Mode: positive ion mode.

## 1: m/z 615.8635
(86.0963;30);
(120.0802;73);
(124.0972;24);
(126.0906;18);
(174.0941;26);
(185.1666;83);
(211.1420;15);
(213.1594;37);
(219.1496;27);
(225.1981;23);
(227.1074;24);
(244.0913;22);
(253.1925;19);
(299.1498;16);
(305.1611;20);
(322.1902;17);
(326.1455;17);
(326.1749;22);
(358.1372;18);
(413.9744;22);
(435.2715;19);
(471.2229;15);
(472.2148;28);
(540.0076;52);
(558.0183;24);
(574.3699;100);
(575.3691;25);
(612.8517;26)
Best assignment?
Low-mass fragments fit 86.0963 C5H12N+. No formula scored well. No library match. RT = 4.7 min

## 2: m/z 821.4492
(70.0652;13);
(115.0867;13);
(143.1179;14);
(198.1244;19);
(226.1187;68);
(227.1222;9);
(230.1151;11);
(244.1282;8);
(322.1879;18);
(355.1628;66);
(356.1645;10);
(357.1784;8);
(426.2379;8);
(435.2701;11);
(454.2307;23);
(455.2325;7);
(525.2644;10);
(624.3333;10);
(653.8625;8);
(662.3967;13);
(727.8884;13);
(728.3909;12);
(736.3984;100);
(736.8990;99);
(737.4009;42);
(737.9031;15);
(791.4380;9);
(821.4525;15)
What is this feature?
Low-mass fragments fit 143.1179 C7H15N2O+, 115.0867 C5H11N2O+, 70.0652 C4H8N+. No formula scored well. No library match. RT = 4.8 min

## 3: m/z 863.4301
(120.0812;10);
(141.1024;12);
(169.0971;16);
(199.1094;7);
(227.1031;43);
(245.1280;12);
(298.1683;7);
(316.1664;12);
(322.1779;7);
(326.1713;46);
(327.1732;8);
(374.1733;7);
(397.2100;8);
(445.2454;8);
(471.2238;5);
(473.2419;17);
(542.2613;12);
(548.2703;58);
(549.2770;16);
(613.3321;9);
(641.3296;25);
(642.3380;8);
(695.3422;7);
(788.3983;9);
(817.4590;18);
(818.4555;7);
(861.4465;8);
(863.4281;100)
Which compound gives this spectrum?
Ion C43H59N8O11+, likely [M+H]+ of C43H58N8O11; structure open. A better scan would help confirm this. RT = 4.5 min.
Peak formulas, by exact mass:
863.4281 C43H59N8O11+ precursor
788.3983 C41H54N7O9+ loss of C2H5NO2
641.3296 C32H45N6O8+
473.2419 C25H29N8O2+
397.2100 C19H25N8O2+
374.1733 C20H20N7O+
326.1713 C15H24N3O5+
322.1779 C17H20N7+
316.1664 C17H22N3O3+
298.1683 C18H22N2O2+•
245.1280 C14H17N2O2+
169.0971 C8H13N2O2+
141.1024 C7H13N2O+
120.0812 C8H10N+

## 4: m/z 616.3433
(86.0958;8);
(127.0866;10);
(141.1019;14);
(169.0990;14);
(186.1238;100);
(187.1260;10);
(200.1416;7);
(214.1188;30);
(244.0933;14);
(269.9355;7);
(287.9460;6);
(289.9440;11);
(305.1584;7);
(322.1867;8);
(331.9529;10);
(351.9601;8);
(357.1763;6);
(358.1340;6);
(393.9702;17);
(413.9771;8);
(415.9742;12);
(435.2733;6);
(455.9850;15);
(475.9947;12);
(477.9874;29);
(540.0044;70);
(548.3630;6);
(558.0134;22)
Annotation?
Low-mass fragments fit 141.1019 C7H13N2O+, 127.0866 C6H11N2O+. No formula scored well. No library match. RT = 4.6 min

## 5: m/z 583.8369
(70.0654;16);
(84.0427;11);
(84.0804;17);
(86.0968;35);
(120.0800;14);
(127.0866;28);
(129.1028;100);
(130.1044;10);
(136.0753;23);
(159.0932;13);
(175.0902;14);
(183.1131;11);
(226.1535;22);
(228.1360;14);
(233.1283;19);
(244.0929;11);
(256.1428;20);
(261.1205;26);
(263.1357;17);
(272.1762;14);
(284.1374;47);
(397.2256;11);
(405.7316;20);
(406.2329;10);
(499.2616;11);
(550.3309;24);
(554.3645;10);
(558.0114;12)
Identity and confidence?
Low-mass fragments fit 136.0753 C8H10NO+, 129.1028 C6H13N2O+, 127.0866 C6H11N2O+, 86.0968 C5H12N+, 84.0804 C5H10N+, 70.0654 C4H8N+. No formula scored well. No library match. RT = 4.8 min

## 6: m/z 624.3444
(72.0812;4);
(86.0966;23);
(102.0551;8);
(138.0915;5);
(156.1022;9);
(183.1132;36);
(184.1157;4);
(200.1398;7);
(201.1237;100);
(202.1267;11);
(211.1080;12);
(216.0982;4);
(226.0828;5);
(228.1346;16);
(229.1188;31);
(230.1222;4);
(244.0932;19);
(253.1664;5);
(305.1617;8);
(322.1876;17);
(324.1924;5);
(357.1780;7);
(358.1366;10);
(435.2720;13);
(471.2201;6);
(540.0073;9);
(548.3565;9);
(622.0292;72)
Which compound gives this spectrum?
Low-mass fragments fit 156.1022 C8H14NO2+, 138.0915 C8H12NO+, 102.0551 C4H8NO2+, 86.0966 C5H12N+. No formula scored well. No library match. RT = 4.5 min

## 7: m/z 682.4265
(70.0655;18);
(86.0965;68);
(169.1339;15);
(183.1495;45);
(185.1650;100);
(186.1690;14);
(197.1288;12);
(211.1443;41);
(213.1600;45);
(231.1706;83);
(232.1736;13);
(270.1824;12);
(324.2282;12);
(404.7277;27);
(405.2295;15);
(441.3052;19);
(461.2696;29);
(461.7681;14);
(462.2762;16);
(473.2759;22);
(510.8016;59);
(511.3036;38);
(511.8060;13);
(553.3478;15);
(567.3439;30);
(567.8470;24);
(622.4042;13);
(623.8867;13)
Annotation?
Neutral losses: C2H4O2 to 622.4042. Low-mass fragments fit 169.1339 C9H17N2O+, 86.0965 C5H12N+, 70.0655 C4H8N+. No formula scored well. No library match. RT = 4.9 min

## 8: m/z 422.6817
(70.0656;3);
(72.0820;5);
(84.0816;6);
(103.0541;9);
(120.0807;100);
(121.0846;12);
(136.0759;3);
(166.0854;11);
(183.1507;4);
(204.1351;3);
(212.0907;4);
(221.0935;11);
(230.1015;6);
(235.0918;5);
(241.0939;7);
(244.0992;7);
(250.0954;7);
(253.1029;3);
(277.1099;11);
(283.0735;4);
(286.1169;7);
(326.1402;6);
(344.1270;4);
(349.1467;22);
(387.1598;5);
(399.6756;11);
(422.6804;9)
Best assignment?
Low-mass fragments fit 120.0807 C8H10N+, 103.0541 C8H7+. No formula scored well. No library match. RT = 4.6 min

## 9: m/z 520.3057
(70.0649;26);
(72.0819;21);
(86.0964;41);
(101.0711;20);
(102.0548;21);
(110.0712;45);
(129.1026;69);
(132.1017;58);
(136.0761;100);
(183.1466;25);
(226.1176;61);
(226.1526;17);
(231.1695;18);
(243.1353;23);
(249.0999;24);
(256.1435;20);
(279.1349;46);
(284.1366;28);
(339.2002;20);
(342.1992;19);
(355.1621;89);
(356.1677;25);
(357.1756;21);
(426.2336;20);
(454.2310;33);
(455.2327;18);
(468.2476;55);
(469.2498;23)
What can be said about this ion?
Low-mass fragments fit 136.0761 C8H10NO+, 132.1017 C6H14NO2+, 129.1026 C6H13N2O+, 110.0712 C5H8N3+, 102.0548 C4H8NO2+, 101.0711 C4H9N2O+, 86.0964 C5H12N+, 70.0649 C4H8N+. No formula scored well. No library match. RT = 4.7 min

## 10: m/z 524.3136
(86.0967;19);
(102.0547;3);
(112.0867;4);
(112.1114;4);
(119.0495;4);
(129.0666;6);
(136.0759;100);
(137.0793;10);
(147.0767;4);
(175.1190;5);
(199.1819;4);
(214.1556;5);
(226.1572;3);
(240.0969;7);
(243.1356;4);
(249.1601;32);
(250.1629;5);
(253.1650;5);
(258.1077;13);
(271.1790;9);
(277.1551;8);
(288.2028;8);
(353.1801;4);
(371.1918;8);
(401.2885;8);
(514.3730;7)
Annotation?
Low-mass fragments fit 136.0759 C8H10NO+, 86.0967 C5H12N+. No formula scored well. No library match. RT = 4.7 min

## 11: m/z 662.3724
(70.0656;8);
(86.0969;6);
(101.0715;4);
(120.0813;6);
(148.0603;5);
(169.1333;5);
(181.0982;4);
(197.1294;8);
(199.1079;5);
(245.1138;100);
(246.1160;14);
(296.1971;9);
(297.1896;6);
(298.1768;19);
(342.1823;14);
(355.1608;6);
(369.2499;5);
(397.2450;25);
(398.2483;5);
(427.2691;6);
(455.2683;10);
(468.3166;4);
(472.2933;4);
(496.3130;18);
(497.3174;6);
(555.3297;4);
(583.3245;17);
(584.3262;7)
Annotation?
Low-mass fragments fit 169.1333 C9H17N2O+, 120.0813 C8H10N+, 86.0969 C5H12N+, 70.0656 C4H8N+. No formula scored well. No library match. RT = 4.8 min

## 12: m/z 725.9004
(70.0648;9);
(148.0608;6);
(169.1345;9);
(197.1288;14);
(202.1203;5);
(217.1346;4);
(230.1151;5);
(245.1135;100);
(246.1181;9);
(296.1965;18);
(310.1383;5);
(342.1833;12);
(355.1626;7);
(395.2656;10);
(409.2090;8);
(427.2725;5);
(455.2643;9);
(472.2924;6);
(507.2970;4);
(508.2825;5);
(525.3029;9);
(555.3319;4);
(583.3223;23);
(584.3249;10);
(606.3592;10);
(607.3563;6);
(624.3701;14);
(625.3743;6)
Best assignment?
Low-mass fragments fit 148.0608 C5H10NO4+, 70.0648 C4H8N+. No formula scored well. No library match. RT = 4.7 min

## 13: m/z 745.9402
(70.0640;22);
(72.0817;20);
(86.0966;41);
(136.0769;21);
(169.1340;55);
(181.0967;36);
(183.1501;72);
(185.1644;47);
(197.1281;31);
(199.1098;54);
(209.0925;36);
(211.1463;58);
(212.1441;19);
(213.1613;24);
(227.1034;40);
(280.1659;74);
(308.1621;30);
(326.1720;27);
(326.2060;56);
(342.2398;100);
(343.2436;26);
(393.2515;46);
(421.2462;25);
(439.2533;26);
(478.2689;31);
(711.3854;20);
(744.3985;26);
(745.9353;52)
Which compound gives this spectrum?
Low-mass fragments fit 169.1340 C9H17N2O+, 86.0966 C5H12N+. No formula scored well. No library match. RT = 4.9 min

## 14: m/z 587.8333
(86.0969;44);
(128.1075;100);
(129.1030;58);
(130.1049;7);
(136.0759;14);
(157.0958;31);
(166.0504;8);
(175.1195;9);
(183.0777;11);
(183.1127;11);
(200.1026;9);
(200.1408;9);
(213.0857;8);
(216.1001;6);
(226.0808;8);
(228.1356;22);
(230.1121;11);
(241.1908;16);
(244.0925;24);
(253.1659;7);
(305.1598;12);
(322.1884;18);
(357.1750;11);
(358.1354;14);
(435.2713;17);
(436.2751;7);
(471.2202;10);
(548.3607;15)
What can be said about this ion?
Low-mass fragments fit 136.0759 C8H10NO+, 128.1075 C7H14NO+, 86.0969 C5H12N+. No formula scored well. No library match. RT = 4.6 min

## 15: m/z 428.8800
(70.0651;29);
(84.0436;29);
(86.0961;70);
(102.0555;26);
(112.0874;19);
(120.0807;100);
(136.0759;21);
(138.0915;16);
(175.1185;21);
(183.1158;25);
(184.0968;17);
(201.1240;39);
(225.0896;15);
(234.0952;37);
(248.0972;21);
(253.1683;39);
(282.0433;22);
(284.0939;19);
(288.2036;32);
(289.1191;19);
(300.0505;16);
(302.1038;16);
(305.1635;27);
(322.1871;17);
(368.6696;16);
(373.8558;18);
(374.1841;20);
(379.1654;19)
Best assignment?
Low-mass fragments fit 138.0915 C8H12NO+, 136.0759 C8H10NO+, 120.0807 C8H10N+, 112.0874 C5H10N3+, 102.0555 C4H8NO2+, 86.0961 C5H12N+, 70.0651 C4H8N+. No formula scored well. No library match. RT = 4.5 min

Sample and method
Source given for the study: food metagenome
Instrument: maXis
Preparation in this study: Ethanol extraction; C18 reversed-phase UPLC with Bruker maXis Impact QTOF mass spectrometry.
Method: C18 RP-UPLC, Bruker maXis Impact QTOF
Extract: ethanol
Material: food
Project: ONR - Human Diet - QTOF
